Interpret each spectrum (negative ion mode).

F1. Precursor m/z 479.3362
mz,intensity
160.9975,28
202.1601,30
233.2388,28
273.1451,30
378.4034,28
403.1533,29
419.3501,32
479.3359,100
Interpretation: Best ion formula, uncertain: C28H47O6-. RT = 2.1 min CE 35.

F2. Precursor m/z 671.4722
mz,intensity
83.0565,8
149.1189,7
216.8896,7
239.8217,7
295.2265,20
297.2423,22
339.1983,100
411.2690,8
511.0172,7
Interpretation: Best ion formula, uncertain: C37H67O10-. This ion alone may not settle the call. RT = 2.1 min CE 35.

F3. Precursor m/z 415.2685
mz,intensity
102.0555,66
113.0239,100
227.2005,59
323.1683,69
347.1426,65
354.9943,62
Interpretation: Best ion formula, uncertain: C22H39O7-. Some main peaks are unassigned, so the spectrum may be mixed. RT = 2.1 min CE 35.

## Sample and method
Sample origin: Homo sapiens
Instrument: Obitrap ID-X Tribrid
Material: tibial bone
Decomposition stage: Fresh
Clinical group: deceased body donor
Time: 2-10 days (fresh, pre-placement)
Method: HILIC, negative ESI, metabolomics
Dataset: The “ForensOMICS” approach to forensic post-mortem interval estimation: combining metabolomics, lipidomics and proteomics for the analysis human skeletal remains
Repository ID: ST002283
